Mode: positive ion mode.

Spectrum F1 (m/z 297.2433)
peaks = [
    (105.070, 35, "C8H9+"),
    (107.086, 62, "C8H11+"),
    (108.089, 10),
    (109.064, 11),
    (109.101, 100, "C8H13+"),
    (110.102, 10),
    (111.080, 24, "C7H11O+"),
    (119.085, 23, "C9H11+"),
    (121.102, 36, "C9H13+"),
    (123.078, 7),
    (123.118, 24, "C9H15+"),
    (131.087, 6),
    (133.098, 18),
    (135.117, 6, "C10H15+"),
    (137.098, 30),
    (145.102, 16, "C11H13+"),
    (147.113, 6),
    (149.129, 8)
]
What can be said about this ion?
Likely formula C18H32O3 ([M+H]+, ion C18H33O3+). (p = 0.75). tR 2088 s.

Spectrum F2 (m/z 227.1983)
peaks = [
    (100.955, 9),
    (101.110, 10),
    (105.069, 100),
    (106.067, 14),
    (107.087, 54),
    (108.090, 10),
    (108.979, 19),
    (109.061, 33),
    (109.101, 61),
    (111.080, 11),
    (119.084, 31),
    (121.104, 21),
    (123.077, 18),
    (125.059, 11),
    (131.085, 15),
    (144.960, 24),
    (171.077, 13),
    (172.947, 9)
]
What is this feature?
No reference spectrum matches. Formula: undetermined. tR 2045 s.

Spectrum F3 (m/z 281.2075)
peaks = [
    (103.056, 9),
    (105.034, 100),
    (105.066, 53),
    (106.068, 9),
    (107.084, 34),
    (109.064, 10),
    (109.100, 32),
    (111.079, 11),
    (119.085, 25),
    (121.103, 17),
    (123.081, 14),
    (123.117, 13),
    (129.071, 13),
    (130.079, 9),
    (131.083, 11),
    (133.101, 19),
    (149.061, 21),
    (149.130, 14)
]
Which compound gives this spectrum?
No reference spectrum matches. Formula: undetermined. Fragments with one fitting formula: 105.066 C3H9N2O2+. tR 2060 s.

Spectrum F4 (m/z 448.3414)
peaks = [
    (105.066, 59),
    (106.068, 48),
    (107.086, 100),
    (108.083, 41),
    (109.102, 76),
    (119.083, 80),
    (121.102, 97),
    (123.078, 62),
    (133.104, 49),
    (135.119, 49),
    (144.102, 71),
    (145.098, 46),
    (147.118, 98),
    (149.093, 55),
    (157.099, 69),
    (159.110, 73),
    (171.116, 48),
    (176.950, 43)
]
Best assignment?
Composition C27H46NO4+; not identified further. This scan alone may not settle the call. Much of the strong signal is not assigned to this ion. tR 2056 s.

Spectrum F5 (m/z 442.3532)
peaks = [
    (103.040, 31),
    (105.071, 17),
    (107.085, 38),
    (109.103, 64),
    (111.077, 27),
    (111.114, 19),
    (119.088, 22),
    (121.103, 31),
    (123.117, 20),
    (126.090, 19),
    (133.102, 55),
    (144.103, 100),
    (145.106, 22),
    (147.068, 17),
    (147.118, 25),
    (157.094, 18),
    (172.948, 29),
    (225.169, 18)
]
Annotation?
Best ion formula, uncertain: C25H48NO5+. Much of the strong signal is not assigned to this ion. tR 2050 s.

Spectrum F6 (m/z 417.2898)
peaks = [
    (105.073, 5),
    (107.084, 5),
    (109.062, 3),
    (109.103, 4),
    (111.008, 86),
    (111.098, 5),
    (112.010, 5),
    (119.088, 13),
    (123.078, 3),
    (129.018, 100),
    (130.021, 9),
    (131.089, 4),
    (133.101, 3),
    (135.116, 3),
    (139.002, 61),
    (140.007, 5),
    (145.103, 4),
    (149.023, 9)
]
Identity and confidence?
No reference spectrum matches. Formula: undetermined. Fragments with one fitting formula: 149.023 C8H5O3+, 111.008 C5H3O3+. tR 2057 s.

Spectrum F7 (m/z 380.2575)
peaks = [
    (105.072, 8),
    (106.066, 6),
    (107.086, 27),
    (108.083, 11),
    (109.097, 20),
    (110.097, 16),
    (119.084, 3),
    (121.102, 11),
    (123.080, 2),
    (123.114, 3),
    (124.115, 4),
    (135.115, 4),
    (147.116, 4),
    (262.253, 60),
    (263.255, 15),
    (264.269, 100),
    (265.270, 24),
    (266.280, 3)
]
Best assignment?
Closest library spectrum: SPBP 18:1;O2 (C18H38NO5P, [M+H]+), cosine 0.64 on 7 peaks; too weak to name it. Formula: undetermined. Fragments with one fitting formula: 110.097 C7H12N+, 107.086 C8H11+. tR 2068 s.

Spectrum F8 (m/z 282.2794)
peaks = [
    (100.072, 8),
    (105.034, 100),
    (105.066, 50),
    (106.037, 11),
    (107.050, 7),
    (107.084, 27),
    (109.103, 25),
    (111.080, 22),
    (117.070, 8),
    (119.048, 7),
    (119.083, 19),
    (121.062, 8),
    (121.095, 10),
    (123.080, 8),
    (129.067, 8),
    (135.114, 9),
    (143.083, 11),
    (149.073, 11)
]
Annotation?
Best ion formula, uncertain: C18H36NO+. tR 2078 s.

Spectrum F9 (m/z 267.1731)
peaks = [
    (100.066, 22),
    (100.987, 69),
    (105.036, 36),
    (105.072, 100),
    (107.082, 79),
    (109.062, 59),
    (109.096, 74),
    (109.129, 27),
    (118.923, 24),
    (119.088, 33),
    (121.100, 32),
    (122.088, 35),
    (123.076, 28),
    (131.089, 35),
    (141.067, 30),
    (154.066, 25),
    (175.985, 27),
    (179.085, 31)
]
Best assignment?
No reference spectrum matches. Formula: undetermined. Fragments with one fitting formula: 107.082 C3H11N2O2+. tR 2095 s.

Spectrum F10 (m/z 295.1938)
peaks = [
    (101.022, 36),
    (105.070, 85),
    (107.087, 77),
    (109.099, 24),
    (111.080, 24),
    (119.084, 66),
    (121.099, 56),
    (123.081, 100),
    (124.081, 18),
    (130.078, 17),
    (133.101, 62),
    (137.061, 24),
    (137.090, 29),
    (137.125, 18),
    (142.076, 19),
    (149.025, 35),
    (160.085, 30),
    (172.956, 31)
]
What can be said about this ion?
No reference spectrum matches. Formula: undetermined. Fragments with one fitting formula: 133.101 C10H13+, 105.070 C8H9+. tR 2046 s.

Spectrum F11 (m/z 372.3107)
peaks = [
    (103.049, 9),
    (105.068, 24),
    (107.085, 14, "C8H11+"),
    (109.101, 41, "C8H13+"),
    (119.085, 16, "C9H11+"),
    (123.081, 15),
    (123.117, 10, "C9H15+"),
    (129.077, 31),
    (131.086, 9, "C10H11+"),
    (133.101, 13, "C10H13+"),
    (135.117, 8, "C10H15+"),
    (144.102, 100),
    (145.102, 27, "C11H13+"),
    (147.116, 10, "C11H15+"),
    (161.128, 12),
    (162.112, 8, "C7H16NO3+"),
    (199.145, 8),
    (255.229, 24)
]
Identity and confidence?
Best ion formula, uncertain: C21H42NO4+. This scan alone may not settle the call. (p = 0.80). tR 2043 s.

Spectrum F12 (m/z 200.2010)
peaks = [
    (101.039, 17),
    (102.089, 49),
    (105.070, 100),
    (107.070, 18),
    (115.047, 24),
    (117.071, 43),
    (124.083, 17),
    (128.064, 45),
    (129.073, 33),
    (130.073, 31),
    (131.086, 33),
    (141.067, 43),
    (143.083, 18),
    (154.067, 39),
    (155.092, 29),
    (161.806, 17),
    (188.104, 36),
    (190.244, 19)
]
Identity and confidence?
Best ion formula, uncertain: C12H26NO+. This scan alone may not settle the call. Much of the strong signal is not assigned to this ion. tR 2090 s.

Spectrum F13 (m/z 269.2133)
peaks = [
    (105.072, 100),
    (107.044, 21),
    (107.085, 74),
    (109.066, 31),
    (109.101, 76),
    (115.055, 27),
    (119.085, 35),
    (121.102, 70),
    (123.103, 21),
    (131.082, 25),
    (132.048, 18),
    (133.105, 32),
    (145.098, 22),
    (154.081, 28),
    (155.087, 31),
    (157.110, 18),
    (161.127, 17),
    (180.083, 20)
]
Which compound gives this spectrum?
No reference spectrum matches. Formula: undetermined. Fragments with one fitting formula: 121.102 C9H13+. tR 2069 s.

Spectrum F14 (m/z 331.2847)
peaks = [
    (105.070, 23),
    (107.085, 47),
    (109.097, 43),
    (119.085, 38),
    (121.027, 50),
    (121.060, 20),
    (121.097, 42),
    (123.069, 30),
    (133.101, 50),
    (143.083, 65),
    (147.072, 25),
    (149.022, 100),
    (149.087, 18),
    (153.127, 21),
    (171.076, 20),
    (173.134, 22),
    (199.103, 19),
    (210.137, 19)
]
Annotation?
Best ion formula, uncertain: C19H39O4+. Much of the strong signal is not assigned to this ion. tR 2079 s.

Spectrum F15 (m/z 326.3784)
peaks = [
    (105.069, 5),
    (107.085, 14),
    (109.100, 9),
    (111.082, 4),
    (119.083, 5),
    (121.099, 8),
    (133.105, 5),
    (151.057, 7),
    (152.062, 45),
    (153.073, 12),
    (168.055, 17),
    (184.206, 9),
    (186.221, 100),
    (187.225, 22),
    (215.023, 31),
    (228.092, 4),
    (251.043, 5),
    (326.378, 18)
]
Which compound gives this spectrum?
Best ion formula, uncertain: C22H48N+. tR 2081 s.

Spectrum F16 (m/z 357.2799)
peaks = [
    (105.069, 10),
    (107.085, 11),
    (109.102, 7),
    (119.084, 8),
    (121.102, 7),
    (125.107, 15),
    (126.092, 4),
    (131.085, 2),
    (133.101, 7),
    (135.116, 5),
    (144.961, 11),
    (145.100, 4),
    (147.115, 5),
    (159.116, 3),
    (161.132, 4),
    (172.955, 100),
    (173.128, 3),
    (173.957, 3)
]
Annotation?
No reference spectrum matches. Formula: undetermined. Fragments with one fitting formula: 133.101 C10H13+, 125.107 C7H13N2+, 121.102 C9H13+, 109.102 C8H13+, 107.085 C8H11+. tR 2058 s.

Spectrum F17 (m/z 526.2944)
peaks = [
    (104.107, 55, "C5H14NO+"),
    (105.071, 100),
    (107.085, 91, "C8H11+"),
    (109.100, 38),
    (117.071, 82),
    (119.087, 71),
    (121.102, 40, "C9H13+"),
    (129.069, 43, "C10H9+"),
    (131.086, 86, "C10H11+"),
    (133.100, 47),
    (143.086, 39, "C11H11+"),
    (145.102, 59, "C11H13+"),
    (147.116, 20, "C11H15+"),
    (157.100, 27, "C12H13+"),
    (159.113, 26),
    (169.103, 19),
    (171.118, 20),
    (184.073, 39, "C5H15NO4P+")
]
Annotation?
Composition C27H45NO7P+; not identified further. (p = 0.97). tR 2085 s.

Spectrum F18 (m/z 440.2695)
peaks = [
    (101.023, 100, "C4H5O3+"),
    (105.071, 17, "C8H9+"),
    (107.084, 26),
    (109.102, 23, "C8H13+"),
    (117.018, 40, "C4H5O4+"),
    (119.086, 13, "C9H11+"),
    (121.098, 14),
    (133.102, 14),
    (134.976, 42),
    (135.114, 10),
    (145.104, 14, "C8H17S+"),
    (147.115, 8),
    (149.130, 17),
    (162.972, 7),
    (180.982, 35),
    (185.129, 9),
    (187.140, 10),
    (199.142, 10)
]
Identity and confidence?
Tentatively Docusate, CCCCC(CC)COC(=O)CC(C(=O)OCC(CC)CCCC)S(=O)(=O)O (C20H38O7S, [M+NH4]+). (p = 0.60). tR 2077 s.
Structure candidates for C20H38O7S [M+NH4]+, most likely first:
  Docusate, CCCCC(CC)COC(=O)CC(C(=O)OCC(CC)CCCC)S(=O)(=O)O (60%)
  none of these (40%)

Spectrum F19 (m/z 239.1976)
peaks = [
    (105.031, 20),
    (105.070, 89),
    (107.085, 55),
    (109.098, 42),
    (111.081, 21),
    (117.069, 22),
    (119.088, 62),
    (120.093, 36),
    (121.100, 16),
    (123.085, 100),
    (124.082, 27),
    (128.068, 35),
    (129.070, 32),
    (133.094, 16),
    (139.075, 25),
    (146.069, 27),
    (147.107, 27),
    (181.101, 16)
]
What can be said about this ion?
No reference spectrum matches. Formula: undetermined. tR 2051 s.

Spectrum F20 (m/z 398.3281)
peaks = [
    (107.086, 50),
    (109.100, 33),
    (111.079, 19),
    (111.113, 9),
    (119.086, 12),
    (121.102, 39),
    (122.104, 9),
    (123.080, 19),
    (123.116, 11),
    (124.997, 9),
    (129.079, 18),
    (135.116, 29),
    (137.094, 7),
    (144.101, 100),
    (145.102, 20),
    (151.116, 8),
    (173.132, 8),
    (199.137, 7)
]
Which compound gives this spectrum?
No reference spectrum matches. Formula: undetermined. Fragments with one fitting formula: 173.132 C13H17+, 121.102 C9H13+, 107.086 C8H11+. tR 2049 s.

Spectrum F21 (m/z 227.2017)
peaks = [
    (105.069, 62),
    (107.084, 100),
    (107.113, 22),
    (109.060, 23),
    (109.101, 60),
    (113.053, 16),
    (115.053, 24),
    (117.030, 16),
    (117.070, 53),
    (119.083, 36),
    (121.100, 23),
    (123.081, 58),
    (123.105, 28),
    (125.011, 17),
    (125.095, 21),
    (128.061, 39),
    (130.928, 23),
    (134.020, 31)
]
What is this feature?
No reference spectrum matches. Formula: undetermined. Fragments with one fitting formula: 109.101 C8H13+. tR 2075 s.

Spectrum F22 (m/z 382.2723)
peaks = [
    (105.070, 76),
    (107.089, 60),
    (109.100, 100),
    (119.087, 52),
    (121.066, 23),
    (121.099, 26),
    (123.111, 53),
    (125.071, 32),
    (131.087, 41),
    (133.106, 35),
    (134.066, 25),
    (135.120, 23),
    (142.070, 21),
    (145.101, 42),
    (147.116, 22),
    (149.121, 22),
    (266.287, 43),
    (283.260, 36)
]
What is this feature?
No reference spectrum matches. Formula: undetermined. Fragments with one fitting formula: 147.116 C11H15+, 125.071 C6H9N2O+, 105.070 C8H9+. tR 2082 s.

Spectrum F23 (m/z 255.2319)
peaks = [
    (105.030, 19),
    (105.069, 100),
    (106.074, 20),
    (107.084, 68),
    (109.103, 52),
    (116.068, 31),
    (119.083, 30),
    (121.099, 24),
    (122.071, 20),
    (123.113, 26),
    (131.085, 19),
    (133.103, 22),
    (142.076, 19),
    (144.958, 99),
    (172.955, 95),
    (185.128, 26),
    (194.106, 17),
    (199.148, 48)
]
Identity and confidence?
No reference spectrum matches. Formula: undetermined. tR 2091 s.

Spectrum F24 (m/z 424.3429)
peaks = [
    (103.041, 8),
    (105.071, 25),
    (107.085, 36, "C8H11+"),
    (109.100, 48),
    (111.080, 8, "C7H11O+"),
    (119.087, 24),
    (121.101, 24, "C9H13+"),
    (123.082, 6),
    (123.117, 21, "C9H15+"),
    (125.094, 8),
    (129.079, 23),
    (133.100, 23),
    (135.116, 9, "C10H15+"),
    (144.102, 100, "C7H14NO2+"),
    (145.103, 12),
    (147.118, 10, "C11H15+"),
    (161.129, 9),
    (172.953, 10)
]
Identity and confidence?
Composition C25H46NO4+; not identified further. This scan alone may not settle the call. (p = 0.92). tR 2054 s.

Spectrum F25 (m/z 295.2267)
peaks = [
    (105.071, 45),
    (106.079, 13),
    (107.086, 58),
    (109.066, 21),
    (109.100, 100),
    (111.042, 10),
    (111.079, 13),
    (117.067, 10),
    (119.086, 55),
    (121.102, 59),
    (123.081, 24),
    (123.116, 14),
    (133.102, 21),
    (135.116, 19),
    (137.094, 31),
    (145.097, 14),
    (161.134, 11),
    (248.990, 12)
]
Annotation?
Composition C18H31O3+; not identified further. This scan alone may not settle the call. tR 2076 s.

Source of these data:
Listed for the study as a whole: rat, mouse
Instrument: 6530 QTOF/MS
Preparation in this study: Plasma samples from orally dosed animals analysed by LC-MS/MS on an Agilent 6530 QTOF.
Time: 1 h
Material: plasma
Study: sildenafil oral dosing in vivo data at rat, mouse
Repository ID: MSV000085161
